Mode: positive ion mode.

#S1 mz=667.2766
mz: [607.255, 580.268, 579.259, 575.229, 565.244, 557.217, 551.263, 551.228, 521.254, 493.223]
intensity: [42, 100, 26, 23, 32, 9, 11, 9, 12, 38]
ion: ["C35H35N4O6+ (loss of C2H4O2)", "C36H38NO6+ (loss of CHN3O2)", "C34H35N4O5+ (loss of C3H4O3)", "C34H31N4O5+ (loss of C3H8O3)", "C33H33N4O5+", null, null, "C32H31N4O5+", null, null]
What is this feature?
Likely formula C37H38N4O8 ([M+H]+, ion C37H39N4O8+). Class: Tetrapyrroles and derivatives. A better scan would help confirm this. (p = 0.90). It comes off at 5.1 min.

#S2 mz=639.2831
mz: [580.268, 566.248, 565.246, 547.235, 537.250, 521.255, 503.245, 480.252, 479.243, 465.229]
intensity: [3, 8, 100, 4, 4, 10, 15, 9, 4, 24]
ion: [null, null, "C33H33N4O5+ (loss of C3H6O2)", null, null, "C32H33N4O3+", null, "C32H34NO3+", null, null]
Identity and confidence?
Ion formula probably C36H39N4O7+. (p = 0.61). It comes off at 5.1 min.

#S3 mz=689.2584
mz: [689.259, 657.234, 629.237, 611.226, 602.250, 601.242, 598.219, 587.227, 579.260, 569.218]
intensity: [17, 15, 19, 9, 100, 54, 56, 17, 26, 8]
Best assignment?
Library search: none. Ranked ion formulas (unconfirmed): C38H41O12+ (score 0.17, explains 98%). Mass differences fit CH4O to 657.234, C2H4O2 to 629.237. It comes off at 5.1 min.

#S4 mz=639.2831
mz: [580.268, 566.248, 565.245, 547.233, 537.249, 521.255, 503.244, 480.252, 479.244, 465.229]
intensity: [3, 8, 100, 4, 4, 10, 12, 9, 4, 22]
ion: [null, null, "C33H33N4O5+ (loss of C3H6O2)", null, null, null, null, "C32H34NO3+", null, null]
Which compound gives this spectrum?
Ion formula probably C36H39N4O7+. (p = 0.61). It comes off at 5.2 min.

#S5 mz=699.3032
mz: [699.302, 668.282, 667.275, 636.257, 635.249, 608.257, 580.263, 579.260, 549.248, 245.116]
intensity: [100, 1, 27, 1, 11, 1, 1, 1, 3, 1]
ion: ["C38H43N4O9+ precursor", null, "C37H39N4O8+ (loss of CH4O)", null, "C36H35N4O7+ (loss of C2H8O2)", null, null, null, null, null]
Identity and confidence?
Ion formula probably C38H43N4O9+. (p = 0.52). It comes off at 5.2 min.
Possible structures for C38H42N4O9 [M+H]+ (probability): COC(=O)CCC1=C(CC(=O)OC)c2cc3[nH]c(cc4nc(cc5[nH]c(cc1n2)c(CCC(=O)OC)c5CC(=O)OC)C(C)(C)C4=O)c(C)c3C 0.18; COC(=O)CCC1=C(CC(=O)OC)c2cc3[nH]c(cc4nc(cc5[nH]c(cc1n2)c(CCC(=O)OC)c5CC(=O)OC)C(=O)C4(C)C)c(C)c3C 0.11; not listed 0.71

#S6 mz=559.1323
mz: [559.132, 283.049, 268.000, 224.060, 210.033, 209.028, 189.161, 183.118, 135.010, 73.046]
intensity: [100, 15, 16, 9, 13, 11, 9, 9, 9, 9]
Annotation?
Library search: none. No confident formula. It comes off at 5.3 min.

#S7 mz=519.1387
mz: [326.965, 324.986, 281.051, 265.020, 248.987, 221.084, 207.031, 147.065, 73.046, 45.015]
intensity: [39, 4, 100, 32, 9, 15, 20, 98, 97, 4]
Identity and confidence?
Likely siloxane background ion. (p = 0.95). It comes off at 5.3 min.

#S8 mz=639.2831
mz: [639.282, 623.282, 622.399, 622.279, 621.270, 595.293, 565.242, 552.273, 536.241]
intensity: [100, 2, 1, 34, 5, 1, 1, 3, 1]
ion: ["C36H39N4O7+ precursor", null, null, "C36H38N4O6+•", "C36H37N4O6+ (loss of H2O)", null, null, "C35H38NO5+ (loss of CHN3O2)", null]
What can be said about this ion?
Ion formula probably C36H39N4O7+. (p = 0.51). It comes off at 5.3 min.
Possible structures for C36H38N4O7 [M+H]+ (probability): CCC1=C(C)C2=NC1=CC1=NC3=C(C4=NC(=CC5=NC(=C2)C(CC)=C5C)C(C)C4CCC(=O)OC)C(O)(C(=O)OC)OC(=O)C3=C1C (in silico) 0.08; C=CC1=C(C)C2=NC1=CC1=NC(=CC3=NC4=C(C5=NC(=C2)C(C)C5CC(O)C(=O)OC)C(O)(C(=O)OC)C(O)C4=C3C)C(CC)=C1C (in silico) 0.03; not listed 0.89

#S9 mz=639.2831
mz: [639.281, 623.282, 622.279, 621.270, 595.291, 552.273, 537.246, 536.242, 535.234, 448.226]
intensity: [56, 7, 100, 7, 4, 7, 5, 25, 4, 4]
ion: ["C36H39N4O7+ precursor", null, "C36H38N4O6+•", "C36H37N4O6+ (loss of H2O)", null, "C35H38NO5+ (loss of CHN3O2)", null, "C34H34NO5+", "C32H31N4O4+", null]
Which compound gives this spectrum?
Ion formula probably C36H39N4O7+. (p = 0.51). It comes off at 5.3 min.
Possible structures for C36H38N4O7 [M+H]+ (probability): CCC1=C(C)C2=NC1=CC1=NC3=C(C4=NC(=CC5=NC(=C2)C(CC)=C5C)C(C)C4CCC(=O)OC)C(O)(C(=O)OC)OC(=O)C3=C1C (in silico) 0.08; C=CC1=C(C)C2=NC1=CC1=NC(=CC3=NC4=C(C5=NC(=C2)C(C)C5CC(O)C(=O)OC)C(O)(C(=O)OC)C(O)C4=C3C)C(CC)=C1C (in silico) 0.03; not listed 0.89

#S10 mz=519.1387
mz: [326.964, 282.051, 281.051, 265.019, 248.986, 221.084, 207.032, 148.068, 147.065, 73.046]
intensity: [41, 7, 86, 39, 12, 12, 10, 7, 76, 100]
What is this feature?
Likely siloxane background ion. (p = 0.95). It comes off at 5.3 min.

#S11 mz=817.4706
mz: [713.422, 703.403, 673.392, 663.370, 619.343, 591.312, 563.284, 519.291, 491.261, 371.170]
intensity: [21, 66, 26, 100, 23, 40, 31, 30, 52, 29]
ion: [null, null, null, null, null, null, null, null, null, "C18H27O8+"]
Identity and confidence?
Ion formula probably C43H70NaO13+. A better scan would help confirm this. (p = 0.74). It comes off at 5.3 min.

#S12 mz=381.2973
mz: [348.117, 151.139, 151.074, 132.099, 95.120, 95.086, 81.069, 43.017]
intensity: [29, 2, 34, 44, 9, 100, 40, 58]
ion: [null, null, null, null, null, "C7H11+", "C6H9+", "C2H3O+"]
What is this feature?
Probably MG 18:0, C21H42O4, as [M+Na]+. Another ion of the same compound would help confirm this. (p = 0.89). It comes off at 5.4 min.

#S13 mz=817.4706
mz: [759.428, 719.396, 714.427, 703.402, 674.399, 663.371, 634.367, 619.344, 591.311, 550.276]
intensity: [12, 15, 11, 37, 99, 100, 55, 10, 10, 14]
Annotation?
Ion formula probably C43H70NaO13+. A better scan would help confirm this. (p = 0.71). It comes off at 5.4 min.

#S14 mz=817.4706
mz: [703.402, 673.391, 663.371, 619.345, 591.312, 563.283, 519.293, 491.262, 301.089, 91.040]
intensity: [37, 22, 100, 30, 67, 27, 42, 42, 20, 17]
ion: [null, null, null, null, null, null, null, null, null, "C3H7O3+"]
What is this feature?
Ion formula probably C43H70NaO13+. A better scan would help confirm this. (p = 0.76). It comes off at 5.4 min.

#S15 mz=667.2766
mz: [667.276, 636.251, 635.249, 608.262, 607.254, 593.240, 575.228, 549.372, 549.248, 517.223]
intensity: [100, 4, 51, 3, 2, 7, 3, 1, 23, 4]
ion: ["C37H39N4O8+ precursor", null, "C36H35N4O7+ (loss of CH4O)", null, null, "C34H33N4O6+ (loss of C3H6O2)", "C34H31N4O5+ (loss of C3H8O3)", null, null, null]
Identity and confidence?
Likely formula C37H38N4O8 ([M+H]+, ion C37H39N4O8+). Class: Tetrapyrroles and derivatives. (p = 0.80). It comes off at 5.4 min.

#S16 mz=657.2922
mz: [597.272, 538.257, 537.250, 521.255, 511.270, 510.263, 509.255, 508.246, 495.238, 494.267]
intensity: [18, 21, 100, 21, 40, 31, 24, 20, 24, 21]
ion: ["C34H37N4O6+ (loss of C2H4O2)", "C34H36NO5+", null, null, null, "C33H36NO4+", null, "C33H34NO4+", "C30H31N4O3+", "C33H36NO3+"]
What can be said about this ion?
Likely formula C36H40N4O8 ([M+H]+, ion C36H41N4O8+). (p = 0.71). It comes off at 5.4 min.

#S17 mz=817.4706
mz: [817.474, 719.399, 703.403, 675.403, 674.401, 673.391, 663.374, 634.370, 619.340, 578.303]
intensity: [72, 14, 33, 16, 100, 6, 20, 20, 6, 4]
ion: ["C43H70NaO13+ precursor", null, null, null, null, null, null, null, "C32H52NaO10+", null]
Which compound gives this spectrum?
Ion formula probably C43H70NaO13+. A better scan would help confirm this. (p = 0.67). It comes off at 5.4 min.

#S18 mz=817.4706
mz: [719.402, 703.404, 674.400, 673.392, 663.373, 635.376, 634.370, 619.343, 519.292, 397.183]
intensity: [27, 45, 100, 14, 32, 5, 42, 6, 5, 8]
ion: ["C39H59O12+ (loss of C4H11NaO)", null, null, null, null, null, null, null, null, null]
Which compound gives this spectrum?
Ion formula probably C43H70NaO13+. A better scan would help confirm this. (p = 0.69). It comes off at 5.4 min.

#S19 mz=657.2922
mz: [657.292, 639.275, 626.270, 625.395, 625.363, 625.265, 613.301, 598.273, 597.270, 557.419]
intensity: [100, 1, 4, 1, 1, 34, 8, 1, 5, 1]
ion: ["C36H41N4O8+ precursor", null, null, null, null, "C35H37N4O7+ (loss of CH4O)", "C35H41N4O6+ (loss of CO2)", null, "C34H37N4O6+ (loss of C2H4O2)", null]
What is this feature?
Ion formula probably C36H41N4O8+. A better scan would help confirm this. (p = 0.70). It comes off at 5.5 min.

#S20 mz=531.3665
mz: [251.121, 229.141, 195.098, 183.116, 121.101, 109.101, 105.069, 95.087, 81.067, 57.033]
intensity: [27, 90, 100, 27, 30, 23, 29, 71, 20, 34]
ion: [null, null, "C9H16NaO3+", "C14H15+", "C9H13+", "C8H13+", "C8H9+", null, null, "C3H5O+"]
What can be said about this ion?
Ion formula probably C30H52NaO6+. It comes off at 5.6 min.

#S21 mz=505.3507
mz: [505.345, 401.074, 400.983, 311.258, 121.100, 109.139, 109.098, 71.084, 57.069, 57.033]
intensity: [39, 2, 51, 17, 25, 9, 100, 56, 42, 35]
ion: ["C30H49O6+ precursor", null, null, "C19H35O3+", "C9H13+", null, null, "C5H11+", "C4H9+", "C3H5O+"]
Annotation?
Ion formula probably C30H49O6+. A better scan would help confirm this. (p = 0.77). It comes off at 5.7 min.

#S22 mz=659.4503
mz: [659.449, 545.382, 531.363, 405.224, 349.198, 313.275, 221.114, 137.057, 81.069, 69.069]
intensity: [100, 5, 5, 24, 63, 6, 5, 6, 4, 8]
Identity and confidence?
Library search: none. No confident formula. Low-mass fragments fit 81.069 C6H9+, 69.069 C5H9+. It comes off at 5.7 min.

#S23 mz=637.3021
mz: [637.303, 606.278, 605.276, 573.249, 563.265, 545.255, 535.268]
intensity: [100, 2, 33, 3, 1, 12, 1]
ion: ["C37H41N4O6+ precursor", null, "C36H37N4O5+ (loss of CH4O)", "C35H33N4O4+ (loss of C2H8O2)", null, "C34H33N4O3+ (loss of C3H8O3)", null]
What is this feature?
Likely formula C37H40N4O6 ([M+H]+, ion C37H41N4O6+). Class: Tetrapyrroles and derivatives. (p = 0.78). It comes off at 5.9 min.
Possible structures for C37H40N4O6 [M+H]+ (probability): C=Cc1c2[nH]c(c1C)C=C1NC(=C3c4[nH]c(c(C)c4C(=O)C3C(=O)OC)C=c3[nH]c(c(C=O)c3CC)=C2)C(CCC(=O)OCC)C1C 0.08; C=Cc1c(C)c2cc3nc(c(CC(=O)OC)c4nc(cc5[nH]c(cc1[nH]2)c(C)c5CC)C(C)=C4C(=O)OC)C(CCC(=O)OC)=C3C (in silico) 0.08; not listed 0.84

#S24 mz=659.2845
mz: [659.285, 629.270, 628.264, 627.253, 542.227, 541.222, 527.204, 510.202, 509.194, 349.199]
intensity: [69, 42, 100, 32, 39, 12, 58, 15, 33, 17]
ion: ["C37H40N4NaO6+ precursor", "C36H38N4NaO5+ (loss of CH2O)", "C36H37N4NaO5+•", "C36H36N4NaO5+ (loss of CH4O)", null, null, null, null, null, null]
What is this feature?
Ion formula probably C37H40N4NaO6+. (p = 0.72). It comes off at 5.9 min.
Possible structures for C37H40N4O6 [M+Na]+ (probability): C=CC1=C(C)C2=CC3=NC(=C(CC(=O)OC)C4=NC(=CC5=NC(=CC1=N2)C(C)=C5CC)C(C)=C4C(=O)OC)C(CCC(=O)OC)C3C 0.19; C=Cc1c2[nH]c(c1C)C=C1NC(=C3c4[nH]c(c(C)c4C(=O)C3C(=O)OC)C=c3[nH]c(c(C=O)c3CC)=C2)C(CCC(=O)OCC)C1C 0.19; not listed 0.62

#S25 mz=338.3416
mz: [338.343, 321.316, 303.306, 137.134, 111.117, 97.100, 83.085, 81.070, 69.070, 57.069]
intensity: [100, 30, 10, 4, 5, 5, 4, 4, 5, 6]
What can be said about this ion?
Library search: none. No confident formula. Mass differences fit NH3 to 321.316. Low-mass fragments fit 111.117 C8H15+, 97.100 C7H13+, 83.085 C6H11+, 81.070 C6H9+, 69.070 C5H9+, 57.069 C4H9+. It comes off at 6.0 min.

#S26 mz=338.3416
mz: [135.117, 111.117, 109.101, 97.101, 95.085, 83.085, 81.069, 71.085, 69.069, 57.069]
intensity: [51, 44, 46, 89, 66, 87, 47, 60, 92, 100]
ion: ["C10H15+", "C8H15+", "C8H13+", "C7H13+", "C7H11+", "C6H11+", "C6H9+", "C5H11+", "C5H9+", "C4H9+"]
Identity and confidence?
Likely formula C22H43NO ([M+H]+, ion C22H44NO+). Class: Fatty Acyls. (p = 0.93). It comes off at 6.0 min.

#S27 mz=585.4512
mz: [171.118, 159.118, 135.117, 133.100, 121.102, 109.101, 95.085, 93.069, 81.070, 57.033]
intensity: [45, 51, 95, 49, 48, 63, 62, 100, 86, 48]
ion: [null, null, "C10H15+", "C10H13+", "C9H13+", "C8H13+", "C7H11+", "C7H9+", "C6H9+", "C3H5O+"]
What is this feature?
Ion formula probably C37H61O5+. (p = 0.90). It comes off at 6.1 min.

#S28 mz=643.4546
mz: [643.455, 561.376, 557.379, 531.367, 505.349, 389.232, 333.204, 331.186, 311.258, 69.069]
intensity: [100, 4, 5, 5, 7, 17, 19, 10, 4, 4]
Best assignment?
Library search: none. No confident formula. Low-mass fragments fit 69.069 C5H9+. It comes off at 6.2 min.

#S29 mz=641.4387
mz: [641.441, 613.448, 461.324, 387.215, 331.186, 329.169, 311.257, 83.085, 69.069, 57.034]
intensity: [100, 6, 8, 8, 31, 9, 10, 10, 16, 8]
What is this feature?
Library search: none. Ranked ion formulas (unconfirmed): C37H62NaO7+ (score 0.10, explains 76%). Low-mass fragments fit 83.085 C6H11+, 69.069 C5H9+, 57.034 C3H5O+. It comes off at 6.4 min.

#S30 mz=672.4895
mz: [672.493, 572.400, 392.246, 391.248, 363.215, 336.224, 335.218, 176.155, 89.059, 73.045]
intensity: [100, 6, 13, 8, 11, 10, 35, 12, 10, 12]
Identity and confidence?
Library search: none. No confident formula. Low-mass fragments fit 89.059 C4H9O2+. It comes off at 6.4 min.

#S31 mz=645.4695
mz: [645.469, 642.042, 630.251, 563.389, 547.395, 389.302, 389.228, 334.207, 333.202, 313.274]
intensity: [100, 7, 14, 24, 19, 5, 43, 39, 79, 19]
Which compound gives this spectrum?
Ion formula probably C39H65O7+. A better scan would help confirm this. It comes off at 6.5 min.

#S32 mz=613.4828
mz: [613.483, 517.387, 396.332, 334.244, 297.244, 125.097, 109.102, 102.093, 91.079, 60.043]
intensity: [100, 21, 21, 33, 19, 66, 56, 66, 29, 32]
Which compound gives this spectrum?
Ion formula C39H65O5+; adduct and structure open. A better scan would help confirm this. It comes off at 6.5 min.

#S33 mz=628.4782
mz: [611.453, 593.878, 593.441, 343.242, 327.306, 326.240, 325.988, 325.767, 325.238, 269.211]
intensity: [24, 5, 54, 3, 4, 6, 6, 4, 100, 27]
ion: ["C35H63O8+ (loss of NH3)", null, "C35H61O7+ (loss of H2O + NH3)", null, null, null, null, null, "C19H33O4+", "C16H29O3+"]
What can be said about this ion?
Ion formula probably C35H66NO8+. (p = 0.66). It comes off at 6.6 min.

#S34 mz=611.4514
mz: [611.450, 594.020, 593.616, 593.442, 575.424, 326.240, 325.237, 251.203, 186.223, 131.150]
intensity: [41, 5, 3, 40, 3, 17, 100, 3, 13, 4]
ion: ["C35H63O8+ precursor", null, null, "C35H61O7+ (loss of H2O)", null, null, "C19H33O4+", null, null, null]
Which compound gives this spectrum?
Ion formula probably C35H63O8+. Another ion of the same compound would help confirm this. (p = 0.56). It comes off at 6.6 min.

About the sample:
Source: Thapsia garganica
Preparation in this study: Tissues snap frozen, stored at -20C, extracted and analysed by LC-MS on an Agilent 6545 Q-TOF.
Project: Thapsia Chemical Defense
Repository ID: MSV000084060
